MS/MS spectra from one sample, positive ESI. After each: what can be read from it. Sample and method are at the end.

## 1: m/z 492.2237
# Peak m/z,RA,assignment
105.0329,225,C7H5O+
105.0721,38,
106.0363,45,
129.0507,76,
135.1168,41,C10H15+
149.0229,48,C8H5O3+
149.0600,999,C9H9O2+
150.0625,82,
157.0972,40,
163.0746,256,C10H11O2+
164.0788,47,
193.0475,41,
193.0841,60,
197.0146,37,
215.0222,83,
233.0775,235,
261.1074,53,
277.0684,155,
285.0675,56,
334.0961,89,
337.1075,38,
381.0958,191,
489.2829,75,
490.2526,36,
Result: Likely formula C25H30O9 ([M+NH4]+, ion C25H34NO9+). Class: Benzene and substituted derivatives. Another ion of the same compound would help confirm this. Elutes at 342 s.

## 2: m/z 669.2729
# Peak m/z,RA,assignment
95.0485,23,C6H7O+
105.0699,26,C8H9+
117.0691,18,
143.0847,21,
161.0979,17,
163.1128,18,
169.1017,80,C13H13+
170.1034,24,
209.1307,46,
223.1453,17,
227.1435,188,C16H19O+
228.1453,20,
245.1557,19,
261.1017,25,
287.1636,48,
288.1693,17,
309.1419,31,
337.1052,374,
337.1989,44,C17H30NaO5+
338.1109,88,
347.1868,24,C20H27O5+
353.0992,289,
353.1946,103,
354.1035,36,
369.1682,79,C20H26NaO5+
371.1749,39,
429.1897,77,C22H30NaO7+
489.2079,155,C24H34NaO9+
490.2125,47,
549.2323,263,
550.2329,73,
609.2530,548,C28H42NaO13+
610.2570,259,
611.2605,36,
667.3317,19,
669.2744,999,C30H46NaO15+ precursor
Result: Tentative composition C30H46NaO15+. Elutes at 317 s.

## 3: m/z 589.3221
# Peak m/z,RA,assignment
83.0857,79,C6H11+
97.1006,173,C7H13+
125.0963,403,C8H13O+
133.0862,117,C6H13O3+
139.0766,113,
153.0925,117,
157.0868,282,C8H13O3+
171.1013,262,C9H15O3+
175.0968,269,C8H15O4+
177.1124,99,C8H17O4+
189.1123,555,C9H17O4+
190.1161,100,
213.1101,333,
227.1283,999,C12H19O4+
228.1319,122,
231.1242,91,C11H19O5+
233.0794,103,
245.1382,214,C12H21O5+
279.1911,105,
337.1017,101,
351.2095,72,
365.1921,110,
369.1940,77,
371.2061,134,C19H31O7+
379.1161,127,
379.2020,80,
383.2072,432,C20H31O7+
384.2073,88,
397.2246,283,C21H33O7+
401.2188,581,C20H33O8+
402.2169,180,
415.2326,303,C21H35O8+
535.2917,78,C29H43O9+
553.2984,215,C29H45O10+
571.3096,234,C29H47O11+
587.3247,72,
Result: Tentative composition C29H49O12+. Elutes at 340 s.

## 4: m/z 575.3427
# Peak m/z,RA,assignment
83.0872,58,
97.1010,115,C7H13+
107.0869,52,
125.0965,430,C8H13O+
135.0788,35,
143.1066,88,C8H15O2+
153.0914,130,C9H13O2+
171.1017,302,C9H15O3+
189.1120,534,C9H17O4+
190.1174,73,
227.1284,622,C12H19O4+
228.1318,104,
245.1377,248,C12H21O5+
246.1438,44,
261.1102,628,
262.1140,53,
277.1819,39,
285.0630,37,
295.1909,54,C17H27O4+
337.1044,999,
338.1070,220,
339.1096,35,
365.1366,249,
366.1421,92,
369.2265,273,C20H33O6+
370.2301,68,
387.2379,499,C20H35O7+
388.2416,83,
397.2235,109,C21H33O7+
399.2361,44,C21H35O7+
415.2334,201,C21H35O8+
416.2338,41,
539.3215,148,C29H47O9+
557.3338,150,C29H49O10+
558.3367,93,
573.3381,38,
Result: Tentative composition C29H51O11+. Elutes at 344 s.

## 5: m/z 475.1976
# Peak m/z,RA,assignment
105.0340,257,C7H5O+
119.0814,35,
127.1117,25,
135.0816,29,
149.0273,44,
149.0598,999,C9H9O2+
150.0631,133,
163.0749,160,C10H11O2+
193.0497,34,
193.0843,74,
215.0249,38,
233.0743,35,
249.1042,30,
257.0964,60,C19H13O+
261.1069,48,
295.0941,27,
361.1253,44,
411.3326,32,
413.2153,26,
415.1881,48,
429.3357,101,
430.3362,44,
473.2657,54,
473.3089,108,
Result: Tentative composition C25H31O9+. Elutes at 341 s.
Possible structures for C25H30O9 [M+H]+ (probability): O=C(OCCOCCOCCOCCOCCOC(=O)c1ccccc1)C(=O)c1ccccc1: 49%; other: 51%

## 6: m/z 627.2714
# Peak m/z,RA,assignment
125.0961,39,C8H13O+
133.0852,87,
149.0589,76,C9H9O2+
177.1120,79,
189.1116,63,C9H17O4+
213.1118,192,C11H17O4+
214.1133,41,
215.0239,41,
227.0575,47,C13H9NO3+•
227.1277,297,C12H19O4+
231.0601,53,
245.0690,105,C13H11NO4+•
249.0645,71,C12H11NO5+•
263.0772,169,C10H15O8+
287.0821,42,C18H11N2O2+
301.0947,60,C16H15NO5+•
319.1718,44,
337.1002,55,
401.1489,55,C24H21N2O4+
407.0565,145,
439.1663,396,C27H23N2O4+
440.1675,148,
453.1798,236,C28H25N2O4+
454.1801,48,C29H26O5+•
457.1741,375,
458.1820,42,C24H28NO8+
471.1880,119,C25H29NO8+•
472.1924,53,
565.2241,48,C35H33O7+
595.4368,40,
624.0314,322,
624.3527,63,
625.0317,70,
625.2407,64,
625.3271,77,
627.2689,999,C36H39N2O8+ precursor
Result: Tentative composition C36H39N2O8+. Another ion of the same compound would help confirm this. Elutes at 339 s.

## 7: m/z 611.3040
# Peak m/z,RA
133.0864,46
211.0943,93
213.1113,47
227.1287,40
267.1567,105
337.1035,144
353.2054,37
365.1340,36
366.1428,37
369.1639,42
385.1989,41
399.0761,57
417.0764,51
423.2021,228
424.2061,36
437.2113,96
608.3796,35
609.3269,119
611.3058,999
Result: Ion formula C29H48NaO12+; adduct and structure open. This scan alone may not settle the call. Elutes at 340 s.

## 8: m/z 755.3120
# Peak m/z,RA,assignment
129.0703,14,
149.0587,14,
169.1011,15,
195.1174,37,C15H15+
235.1496,12,
253.1588,102,C18H21O+
254.1618,33,
255.1378,15,
271.1650,12,
313.1806,67,C20H25O3+
314.1829,21,
331.1861,11,
367.1748,12,
369.1919,23,C19H29O7+
371.2125,13,
373.1979,19,C20H30NaO5+
385.1877,25,C19H29O8+
395.1853,23,
409.2579,15,
439.2247,11,
441.1879,11,
445.2379,17,
455.2079,46,C17H36NaO12+
515.2211,34,
516.2286,26,
575.2491,97,C28H40NaO11+
576.2536,37,
635.2689,187,
636.2729,59,
637.2773,15,
695.2910,401,
696.2933,155,
697.3018,47,C32H50NaO15+
698.3062,11,
753.4470,21,
755.3111,999,C34H52NaO17+ precursor
Result: Tentative composition C34H52NaO17+. Elutes at 331 s.

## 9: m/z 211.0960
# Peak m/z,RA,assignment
77.0397,60,
95.0498,132,C6H7O+
105.0340,999,C7H5O+ benzoyl
106.0382,54,
149.0599,500,C9H9O2+ (piece *CCOC(=O)c1ccccc1)
150.0638,52,
209.1535,22,
Result: [M+H]+ of C11H14O4, probably 2-(2-Hydroxyethoxy)ethyl benzoate, O=C(OCCOCCO)c1ccccc1. Class: Benzene and substituted derivatives. Elutes at 322 s.
Possible structures for C11H14O4 [M+H]+ (probability): 2-(2-Hydroxyethoxy)ethyl benzoate, O=C(OCCOCCO)c1ccccc1: 75%; other: 25%

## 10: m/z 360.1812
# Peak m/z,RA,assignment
81.0702,43,C6H9+
95.0844,60,
105.0339,609,C7H5O+
106.0380,131,
109.0996,51,
121.0274,55,
151.1088,50,
163.0757,999,C10H11O2+
164.0777,150,
285.0663,56,
Result: [M+NH4]+ of C20H22O5; best candidate, uncertain: Di(propylene glycol) dibenzoate, CC(COCC(C)OC(=O)c1ccccc1)OC(=O)c1ccccc1. Class: Benzene and substituted derivatives. Elutes at 346 s.
Possible structures for C20H22O5 [M+NH4]+ (probability): Di(propylene glycol) dibenzoate, CC(COCC(C)OC(=O)c1ccccc1)OC(=O)c1ccccc1: 62%; 2-(2-benzoyloxypropoxy)propyl benzoate, CC(COC(=O)c1ccccc1)OCC(C)OC(=O)c1ccccc1: 14%; 2-(1-benzoyloxypropan-2-yloxy)propyl benzoate, CC(COC(=O)c1ccccc1)OC(C)COC(=O)c1ccccc1: 6%; 3-(3-benzoyloxypropoxy)propyl benzoate, O=C(OCCCOCCCOC(=O)c1ccccc1)c1ccccc1: 4%; other: 14%

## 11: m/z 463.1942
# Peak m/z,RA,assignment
105.0337,23,C7H5O+
109.0653,13,C7H9O+
121.1009,13,C9H13+
125.0953,21,C8H13O+
135.1181,20,
149.0601,20,C9H9O2+
153.1259,27,C8H18NaO+
171.1010,13,C9H15O3+
189.1140,14,
215.0236,12,
227.1248,38,C10H20NaO4+
228.1306,16,
233.0792,22,C11H14NaO4+
243.0823,131,
245.1356,21,C10H22NaO5+
255.1597,18,C14H23O4+
341.1550,23,
347.1099,150,C16H20NaO7+
348.1133,29,
389.2180,15,
390.2268,14,
425.2475,13,
443.2648,27,
460.3239,17,
461.2476,38,
463.1942,999,C22H32NaO9+ precursor
Result: Tentative composition C22H32NaO9+. This scan alone may not settle the call. Elutes at 324 s.

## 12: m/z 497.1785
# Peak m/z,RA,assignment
89.0613,6,
95.0856,7,
105.0332,16,C7H5O+
109.1020,6,
129.0521,79,C4H10NaO3+
133.0866,13,C6H13O3+
135.0811,6,
149.0589,10,
161.0381,8,
163.0767,13,
163.1100,6,
177.1110,6,
189.1149,6,
215.0178,8,C8H7O7+
233.0785,154,C11H14NaO4+
234.0808,31,
261.1099,56,C13H18NaO4+
262.1141,12,
263.0804,10,
267.0557,12,
277.0676,190,C12H14NaO6+
277.2166,5,
278.0737,27,
285.0625,13,
305.1013,9,
375.1424,38,
376.1404,8,
381.0951,165,C19H18NaO7+
382.0981,30,
409.1288,6,
463.3593,6,
495.2612,8,
495.2907,11,
497.1782,999,C25H30NaO9+ precursor
Result: Likely formula C25H30O9 ([M+Na]+, ion C25H30NaO9+). Class: Benzene and substituted derivatives. Elutes at 343 s.

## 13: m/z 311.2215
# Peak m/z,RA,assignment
79.0547,46,C6H7+
81.0719,71,
93.0702,52,C7H9+
95.0491,42,C6H7O+
95.0850,55,C7H11+
96.0907,31,
97.0633,38,
105.0340,473,C7H5O+
105.0716,63,
107.0861,111,C8H11+
111.0446,41,C6H7O2+
119.0487,207,C8H7O+
119.0842,73,
121.1036,55,
125.0953,35,
131.0841,78,
133.0996,33,
135.1184,58,
139.1124,41,C9H15O+
142.0755,49,
145.1026,56,
147.0780,37,
147.1166,45,C11H15+
149.0600,999,C9H9O2+
149.0964,56,C10H13O+
157.0987,80,
169.0993,36,
173.1328,53,
175.1117,47,
197.0115,52,
215.0199,41,
229.1946,36,
247.2013,31,
275.2012,84,C18H27O2+
293.2060,37,
309.1317,33,
Result: Likely formula C18H30O4 ([M+H]+, ion C18H31O4+). This scan alone may not settle the call. Elutes at 328 s.
Possible structures for C18H30O4 [M+H]+ (probability): Sterebin A, CC(=O)C=CC1C(C)(O)C(O)C(O)C2C(C)(C)CCCC21C: 24%; other: 76%

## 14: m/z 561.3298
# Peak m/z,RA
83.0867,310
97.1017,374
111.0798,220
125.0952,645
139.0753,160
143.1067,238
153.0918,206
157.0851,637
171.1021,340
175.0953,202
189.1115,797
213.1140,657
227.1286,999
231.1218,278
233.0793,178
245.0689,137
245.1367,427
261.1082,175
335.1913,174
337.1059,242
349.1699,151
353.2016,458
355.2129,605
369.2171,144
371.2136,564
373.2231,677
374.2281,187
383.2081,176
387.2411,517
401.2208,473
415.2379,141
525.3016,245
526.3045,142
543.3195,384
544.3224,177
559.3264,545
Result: Tentative composition C28H49O11+. This scan alone may not settle the call. Elutes at 333 s.

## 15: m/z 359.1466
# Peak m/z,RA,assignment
105.0338,979,C7H5O+
163.0752,999,C10H11O2+
164.0820,71,
209.0645,87,
245.0727,51,
359.1462,219,C18H24NaO6+ precursor
Result: Tentative composition C18H24NaO6+. Elutes at 334 s.

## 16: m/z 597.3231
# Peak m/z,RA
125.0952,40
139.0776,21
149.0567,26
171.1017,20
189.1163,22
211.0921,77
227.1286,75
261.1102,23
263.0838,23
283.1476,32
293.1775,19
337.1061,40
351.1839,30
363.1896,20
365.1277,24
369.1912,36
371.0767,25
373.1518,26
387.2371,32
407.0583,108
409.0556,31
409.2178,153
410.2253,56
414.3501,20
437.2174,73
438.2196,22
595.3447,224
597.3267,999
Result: Tentative composition C29H50NaO11+. Another ion of the same compound would help confirm this. Elutes at 345 s.

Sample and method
Species: Homo sapiens
MS platform: maXis
Preparation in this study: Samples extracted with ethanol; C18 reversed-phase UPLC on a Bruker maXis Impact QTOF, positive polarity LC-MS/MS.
Material: oral cavity swab
Method: C18 RP-UPLC maXis Impact positive mode
Clinical group: healthy late preterm infant
Repository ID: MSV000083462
